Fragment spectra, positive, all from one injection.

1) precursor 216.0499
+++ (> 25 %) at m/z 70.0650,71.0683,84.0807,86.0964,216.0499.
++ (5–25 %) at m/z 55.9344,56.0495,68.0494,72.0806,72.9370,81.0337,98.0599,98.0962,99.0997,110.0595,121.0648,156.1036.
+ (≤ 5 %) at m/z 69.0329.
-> By mass alone: 98.0599 C5H8NO+, 81.0337 C5H5O+, 70.0650 C4H8N+, 68.0494 C4H6N+, 56.0495 C3H6N+. No formula scored well. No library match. Observed at 1.4 min.

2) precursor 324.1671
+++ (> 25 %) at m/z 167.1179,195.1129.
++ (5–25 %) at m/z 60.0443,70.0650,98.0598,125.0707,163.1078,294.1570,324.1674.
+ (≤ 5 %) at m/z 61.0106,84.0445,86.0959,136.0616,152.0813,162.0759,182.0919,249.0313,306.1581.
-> C14H22N5O4+; most likely C14H21N5O4 as [M+H]+. No structure assigned. (p = 0.76). Observed at 1.2 min.
Peak formulas, by exact mass: 324.1674: C14H22N5O4+ precursor; 294.1570: C13H20N5O3+ (CH2O lost); 195.1129: C10H15N2O2+ (C4H7N3O2 lost); 167.1179: C9H15N2O+ (C5H7N3O3 lost); 163.1078: C6H15N2O3+ (C8H7N3O lost); 136.0616: C5H6N5+ (C9H16O4 lost); 125.0707: C6H9N2O+ (C8H13N3O3 lost); 98.0598: C5H8NO+; 70.0650: C4H8N+; 60.0443: C2H6NO+

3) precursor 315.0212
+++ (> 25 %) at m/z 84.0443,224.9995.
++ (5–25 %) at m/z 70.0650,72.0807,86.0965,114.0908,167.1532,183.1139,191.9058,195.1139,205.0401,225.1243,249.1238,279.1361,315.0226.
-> By mass alone: 86.0965 C5H12N+, 84.0443 C4H6NO+, 72.0807 C4H10N+, 70.0650 C4H8N+. No formula scored well. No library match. Observed at 1.3 min.

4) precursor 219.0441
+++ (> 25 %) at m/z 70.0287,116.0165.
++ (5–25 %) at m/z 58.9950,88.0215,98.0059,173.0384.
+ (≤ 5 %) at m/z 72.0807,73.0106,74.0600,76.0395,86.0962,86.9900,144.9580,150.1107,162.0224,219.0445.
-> C7H11N2O4S+; most likely C7H10N2O4S as [M+H]+. No structure assigned. (p = 0.75). Observed at 1.3 min.
Peak formulas, by exact mass: 219.0445: C7H11N2O4S+ precursor; 173.0384: C6H9N2O2S+ (CH2O2 lost); 116.0165: C4H6NOS+ (C3H5NO3 lost); 98.0059: C4H4NS+ (C3H7NO4 lost); 88.0215: C3H6NS+ (C4H5NO4 lost); 86.9900: C3H3OS+ (C4H8N2O3 lost); 70.0287: C3H4NO+ (C4H7NO3S lost); 58.9950: C2H3S+ (C5H8N2O4 lost)

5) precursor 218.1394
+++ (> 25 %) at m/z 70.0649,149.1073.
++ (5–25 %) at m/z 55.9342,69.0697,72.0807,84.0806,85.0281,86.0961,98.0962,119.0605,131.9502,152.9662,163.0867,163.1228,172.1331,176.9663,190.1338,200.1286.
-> Tentative composition C10H20NO4+. Observed at 1.4 min.

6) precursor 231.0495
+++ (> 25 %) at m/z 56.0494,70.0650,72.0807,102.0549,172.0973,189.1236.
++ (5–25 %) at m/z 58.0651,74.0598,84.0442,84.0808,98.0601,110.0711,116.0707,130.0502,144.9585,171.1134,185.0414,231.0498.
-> Ion formula C8H8N4NaO3+; adduct and structure open. This ion alone may not settle the call. Observed at 1.3 min.

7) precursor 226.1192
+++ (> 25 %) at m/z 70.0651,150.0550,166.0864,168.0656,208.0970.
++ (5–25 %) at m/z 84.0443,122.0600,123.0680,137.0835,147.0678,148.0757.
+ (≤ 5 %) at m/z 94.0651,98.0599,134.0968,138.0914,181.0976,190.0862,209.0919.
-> C10H16N3O3+; most likely C10H15N3O3 as [M+H]+. No structure assigned. (p = 0.77). Observed at 1.4 min.
Peak formulas, by exact mass: 209.0919: C10H13N2O3+ (NH3 lost); 168.0656: C8H10NO3+ (C2H6N2 lost); 166.0864: C9H12NO2+ (CH4N2O lost); 150.0550: C8H8NO2+ (C2H8N2O lost); 148.0757: C9H10NO+ (CH6N2O2 lost); 137.0835: C8H11NO+•; 122.0600: C7H8NO+ (C3H8N2O2 lost); 94.0651: C6H8N+ (C4H8N2O3 lost); 84.0443: C4H6NO+ (C6H10N2O2 lost); 70.0651: C4H8N+ (C6H8N2O3 lost)

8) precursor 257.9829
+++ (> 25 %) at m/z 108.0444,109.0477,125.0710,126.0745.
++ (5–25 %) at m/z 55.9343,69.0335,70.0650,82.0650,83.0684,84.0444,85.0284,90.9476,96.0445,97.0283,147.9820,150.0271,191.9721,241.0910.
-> No formula scored well. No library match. Observed at 1.2 min.

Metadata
Organism: Burkholderia
Acquired on: Orbitrap ID-X
Extract: butanol
Method: Orbitrap ID-X LC-MS/MS
Medium: M20
Project: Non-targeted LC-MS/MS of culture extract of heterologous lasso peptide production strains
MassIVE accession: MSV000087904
